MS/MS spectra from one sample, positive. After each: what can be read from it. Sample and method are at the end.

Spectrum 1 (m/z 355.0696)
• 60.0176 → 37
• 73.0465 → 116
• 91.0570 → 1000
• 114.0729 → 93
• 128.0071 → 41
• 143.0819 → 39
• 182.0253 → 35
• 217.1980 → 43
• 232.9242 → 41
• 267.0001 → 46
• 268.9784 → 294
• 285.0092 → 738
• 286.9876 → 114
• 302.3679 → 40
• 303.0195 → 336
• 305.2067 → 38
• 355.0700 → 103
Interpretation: Likely siloxane background ion. (p = 0.95). Retention 28 s.

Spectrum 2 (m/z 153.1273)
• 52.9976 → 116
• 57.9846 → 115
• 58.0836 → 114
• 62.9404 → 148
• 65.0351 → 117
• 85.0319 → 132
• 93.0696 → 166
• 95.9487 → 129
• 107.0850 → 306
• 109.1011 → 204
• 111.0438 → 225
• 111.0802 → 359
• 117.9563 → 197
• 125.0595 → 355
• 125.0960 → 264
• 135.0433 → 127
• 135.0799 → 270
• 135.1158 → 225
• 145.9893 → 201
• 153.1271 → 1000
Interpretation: C10H17O+; most likely C10H16O as [M+H]+. No structure assigned. Retention 34 s.

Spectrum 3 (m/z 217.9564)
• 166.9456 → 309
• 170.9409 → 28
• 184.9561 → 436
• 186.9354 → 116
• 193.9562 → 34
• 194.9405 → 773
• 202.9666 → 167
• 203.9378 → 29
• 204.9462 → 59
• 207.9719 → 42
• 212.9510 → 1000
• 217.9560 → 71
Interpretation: Likely inorganic or metal-containing ion. (p = 0.80). Retention 36 s.

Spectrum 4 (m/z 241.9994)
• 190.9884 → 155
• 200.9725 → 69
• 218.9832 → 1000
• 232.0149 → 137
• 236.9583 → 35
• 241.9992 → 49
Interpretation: Likely inorganic or metal-containing ion. (p = 0.80). Retention 40 s.

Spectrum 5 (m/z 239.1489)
• 81.0447 → 41
• 89.0594 → 1000 [C4H9O2+]
• 107.0697 → 78 [C4H11O3+]
• 122.0708 → 161
• 123.0791 → 36
• 124.0868 → 58
• 133.0857 → 254 [C6H13O3+]
• 139.0978 → 60
• 143.1842 → 21
• 151.0970 → 35
• 167.9934 → 20
• 177.1123 → 31
• 179.0699 → 26
• 182.1650 → 20
• 197.0952 → 23
• 209.1388 → 55 [C9H21O5+]
• 211.1183 → 49
• 221.0927 → 49
• 239.1482 → 199 [C10H23O6+ (precursor)]
Interpretation: [M+H]+ of C10H22O6; a weak lead is pentaethylene glycol, OCCOCCOCCOCCOCCO or something close to it. (p = 0.65). Retention 50 s.
Structure candidates for C10H22O6 [M+H]+, most likely first: pentaethylene glycol, OCCOCCOCCOCCOCCO 0.43; something else 0.57

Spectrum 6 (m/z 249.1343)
• 81.0445 → 43 [C4H5N2+]
• 100.0754 → 33 [C5H10NO+]
• 122.0709 → 261 [C6H8N3+]
• 123.0787 → 206 [C6H9N3+•]
• 124.0866 → 79 [C6H10N3+]
• 137.0804 → 15
• 140.0806 → 21
• 149.0939 → 14
• 150.0664 → 25 [C7H8N3O+]
• 163.0855 → 17
• 164.1055 → 22
• 178.0959 → 19
• 186.1015 → 13
• 187.1221 → 11
• 203.1285 → 14
• 204.1134 → 135 [C11H14N3O+]
• 219.1237 → 49 [C11H15N4O+]
• 221.1393 → 551
• 231.1124 → 19
• 249.1348 → 1000 [C12H17N4O2+ (precursor)]
Interpretation: C12H17N4O2+; most likely C12H16N4O2 as [M+H]+. No structure assigned. Class: Diazines. (p = 0.85). Retention 51 s.
Structure candidates for C12H16N4O2 [M+H]+, most likely first: CC(=CC=CO)N(C=O)Cc1cnc(C)nc1N (in silico) 0.13; something else 0.87

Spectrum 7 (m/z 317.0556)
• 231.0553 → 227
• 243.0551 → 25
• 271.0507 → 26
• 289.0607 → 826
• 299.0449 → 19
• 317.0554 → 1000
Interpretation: Precursor loses CO to 289.0607, C3H2O3 to 231.0553. Formula candidates: C13H14N2NaO4S+, score 0.09. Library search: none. Retention 52 s.

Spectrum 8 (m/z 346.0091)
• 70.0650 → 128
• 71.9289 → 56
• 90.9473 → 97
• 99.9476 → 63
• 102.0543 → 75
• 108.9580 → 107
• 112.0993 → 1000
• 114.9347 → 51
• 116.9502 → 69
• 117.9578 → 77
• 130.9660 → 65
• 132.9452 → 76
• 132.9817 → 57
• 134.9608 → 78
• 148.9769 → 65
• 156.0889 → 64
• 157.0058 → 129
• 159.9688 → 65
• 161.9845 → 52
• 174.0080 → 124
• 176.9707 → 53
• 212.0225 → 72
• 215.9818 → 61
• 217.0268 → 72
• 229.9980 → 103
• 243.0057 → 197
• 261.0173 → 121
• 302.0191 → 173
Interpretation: Likely iron adduct ion: FeC10H14N2O8+. (p = 0.63). Retention 58 s.

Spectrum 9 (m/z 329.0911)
• 81.0443 → 44 [C4H5N2+]
• 110.0709 → 26
• 122.0709 → 1000 [C6H8N3+]
• 123.0786 → 60
• 139.0978 → 25
• 150.0658 → 35
• 167.0925 → 67 [C7H11N4O+]
• 201.1132 → 40
• 203.1286 → 596 [C11H15N4+]
• 204.1128 → 36
• 219.1235 → 147 [C11H15N4O+]
• 231.1235 → 197 [C12H15N4O+]
• 247.1174 → 39
• 249.1337 → 41 [C12H17N4O2+]
• 283.0860 → 29
• 329.0905 → 329 [C12H17N4O5S+ (precursor)]
Interpretation: Best ion formula, uncertain: C12H17N4O5S+. (p = 0.61). Retention 66 s.

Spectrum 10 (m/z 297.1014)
• 81.0439 → 24
• 122.0711 → 1000 [C6H8N3+]
• 123.0790 → 42
• 137.0817 → 23
• 138.0655 → 27
• 139.0971 → 33
• 140.0812 → 27
• 150.0656 → 45 [C7H8N3O+]
• 152.0275 → 64 [C6H6N3S+]
• 154.0431 → 280 [C6H8N3S+]
• 163.0976 → 403 [C8H11N4+]
• 165.0764 → 21
• 166.0428 → 26
• 167.0919 → 26
• 171.0697 → 73 [C6H11N4S+]
• 188.1174 → 35
• 191.0925 → 550 [C9H11N4O+]
• 197.0853 → 144 [C8H13N4S+]
• 199.0645 → 109 [C7H11N4OS+]
• 205.1456 → 35
• 237.1352 → 50
• 239.0948 → 27
• 251.0987 → 54
• 261.1228 → 22
• 269.1068 → 128 [C11H17N4O2S+]
• 279.0966 → 84
• 279.1332 → 46
• 297.1009 → 643 [C12H17N4O3S+ (precursor)]
Interpretation: Best ion formula, uncertain: C12H17N4O3S+. (p = 0.59). Retention 74 s.

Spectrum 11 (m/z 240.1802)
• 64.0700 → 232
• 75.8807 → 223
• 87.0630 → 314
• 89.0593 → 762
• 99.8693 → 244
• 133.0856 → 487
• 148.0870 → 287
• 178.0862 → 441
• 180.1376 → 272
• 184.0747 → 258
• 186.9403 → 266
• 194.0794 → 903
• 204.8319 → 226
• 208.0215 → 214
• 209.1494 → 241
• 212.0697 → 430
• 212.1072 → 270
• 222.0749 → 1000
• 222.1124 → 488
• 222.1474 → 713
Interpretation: Best ion formula, uncertain: C10H26NO5+. This scan alone may not settle the call. Retention 76 s.

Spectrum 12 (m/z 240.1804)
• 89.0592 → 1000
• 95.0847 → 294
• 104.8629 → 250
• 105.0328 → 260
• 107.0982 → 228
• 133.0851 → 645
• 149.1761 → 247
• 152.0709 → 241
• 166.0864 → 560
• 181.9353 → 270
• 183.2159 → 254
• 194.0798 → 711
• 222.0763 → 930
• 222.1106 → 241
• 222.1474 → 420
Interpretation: Best ion formula, uncertain: C10H26NO5+. This scan alone may not settle the call. Retention 78 s.

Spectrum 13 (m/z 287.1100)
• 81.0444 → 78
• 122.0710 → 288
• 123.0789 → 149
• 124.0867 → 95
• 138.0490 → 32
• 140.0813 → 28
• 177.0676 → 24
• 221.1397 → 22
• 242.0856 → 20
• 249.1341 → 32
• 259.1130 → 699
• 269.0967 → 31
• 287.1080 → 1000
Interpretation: Low-mass fragments fit 124.0867 C6H10N3+, 122.0710 C6H8N3+, 81.0444 C4H5N2+. No formula scored well. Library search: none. Retention 79 s.

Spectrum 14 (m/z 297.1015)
• 81.0444 → 23
• 122.0709 → 653 [C6H8N3+]
• 123.0788 → 30
• 137.0819 → 41 [C6H9N4+]
• 138.0658 → 41 [C6H8N3O+]
• 139.0972 → 25
• 140.0812 → 34
• 149.0819 → 32
• 150.0659 → 41 [C7H8N3O+]
• 152.0274 → 114 [C6H6N3S+]
• 154.0430 → 486 [C6H8N3S+]
• 163.0975 → 748 [C8H11N4+]
• 165.0771 → 28
• 166.0421 → 28
• 167.0925 → 41 [C7H11N4O+]
• 171.0695 → 132 [C6H11N4S+]
• 180.0592 → 26
• 191.0923 → 1000 [C9H11N4O+]
• 197.0851 → 290 [C8H13N4S+]
• 199.0642 → 196 [C7H11N4OS+]
• 207.0699 → 24
• 225.0803 → 28
• 239.0954 → 28
• 251.0962 → 57 [C11H15N4OS+]
• 267.0920 → 28
• 269.1060 → 155 [C11H17N4O2S+]
• 279.0950 → 52
• 297.1010 → 589 [C12H17N4O3S+ (precursor)]
Interpretation: Best ion formula, uncertain: C12H17N4O3S+. (p = 0.59). Retention 83 s.

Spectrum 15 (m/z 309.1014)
• 81.0440 → 33
• 122.0709 → 1000 [C6H8N3+]
• 123.0788 → 283 [C6H9N3+•]
• 150.0658 → 58 [C7H8N3O+]
• 154.0421 → 26
• 160.0408 → 23
• 163.0971 → 48 [C8H11N4+]
• 164.1049 → 48
• 165.1127 → 42 [C8H13N4+]
• 220.0913 → 31
• 247.1048 → 27
• 248.1254 → 28
• 263.1005 → 46
• 264.0812 → 28
• 265.1122 → 33
• 279.1446 → 225
• 281.1073 → 41
• 291.1001 → 74
• 291.1318 → 112
• 309.1007 → 864 [C13H17N4O3S+ (precursor)]
Interpretation: [M+H]+ of C13H16N4O3S; best candidate, uncertain: cycotiamine, CC(=C1CCOC(=O)S1)N(C=O)Cc1cnc(C)nc1N. (p = 0.53). Retention 84 s.
Structure candidates for C13H16N4O3S [M+H]+, most likely first: cycotiamine, CC(=C1CCOC(=O)S1)N(C=O)Cc1cnc(C)nc1N 0.53; something else 0.47

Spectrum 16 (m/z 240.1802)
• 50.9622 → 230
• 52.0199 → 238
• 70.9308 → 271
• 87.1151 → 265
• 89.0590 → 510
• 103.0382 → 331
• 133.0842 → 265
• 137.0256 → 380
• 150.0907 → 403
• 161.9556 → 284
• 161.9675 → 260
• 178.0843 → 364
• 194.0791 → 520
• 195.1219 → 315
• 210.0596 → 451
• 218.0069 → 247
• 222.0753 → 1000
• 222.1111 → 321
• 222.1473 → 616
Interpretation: Best ion formula, uncertain: C10H26NO5+. This scan alone may not settle the call. Retention 85 s.

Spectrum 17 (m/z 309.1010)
• 122.0709 → 1000 [C6H8N3+]
• 123.0789 → 261 [C6H9N3+•]
• 150.0660 → 52 [C7H8N3O+]
• 163.0974 → 39
• 164.1059 → 29
• 165.1129 → 46 [C8H13N4+]
• 193.1076 → 26
• 245.0921 → 23
• 263.1010 → 48
• 263.1389 → 25
• 264.0820 → 42
• 279.1447 → 337
• 281.1087 → 37
• 291.0983 → 98
• 291.1313 → 99
• 309.1019 → 749 [C13H17N4O3S+ (precursor)]
Interpretation: [M+H]+ of C13H16N4O3S; best candidate, uncertain: cycotiamine, CC(=C1CCOC(=O)S1)N(C=O)Cc1cnc(C)nc1N. (p = 0.52). Retention 85 s.
Structure candidates for C13H16N4O3S [M+H]+, most likely first: cycotiamine, CC(=C1CCOC(=O)S1)N(C=O)Cc1cnc(C)nc1N 0.52; something else 0.48

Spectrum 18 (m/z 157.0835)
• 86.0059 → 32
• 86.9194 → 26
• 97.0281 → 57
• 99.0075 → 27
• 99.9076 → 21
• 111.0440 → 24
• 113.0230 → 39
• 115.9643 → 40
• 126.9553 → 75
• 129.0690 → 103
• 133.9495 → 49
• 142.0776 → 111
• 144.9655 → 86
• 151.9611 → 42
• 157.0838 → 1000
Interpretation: Low-mass fragments fit 111.0440 C6H7O2+, 97.0281 C5H5O2+. No formula scored well. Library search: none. Retention 93 s.

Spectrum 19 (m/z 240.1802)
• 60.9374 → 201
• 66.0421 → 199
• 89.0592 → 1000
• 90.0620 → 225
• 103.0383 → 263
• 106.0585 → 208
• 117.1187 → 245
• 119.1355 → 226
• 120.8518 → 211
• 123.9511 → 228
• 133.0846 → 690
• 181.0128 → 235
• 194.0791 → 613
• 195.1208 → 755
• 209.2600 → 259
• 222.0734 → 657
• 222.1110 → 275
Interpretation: Ion formula C10H26NO5+; adduct and structure open. This scan alone may not settle the call. Retention 95 s.

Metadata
Source given for the study: environmental samples
Mass spectrometer: Q Exactive
Preparation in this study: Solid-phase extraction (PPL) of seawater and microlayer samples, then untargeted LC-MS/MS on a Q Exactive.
Material: sea surface microlayer
Setting: seaspray mesocosm
Extract: solid-phase extraction (PPL)
Project: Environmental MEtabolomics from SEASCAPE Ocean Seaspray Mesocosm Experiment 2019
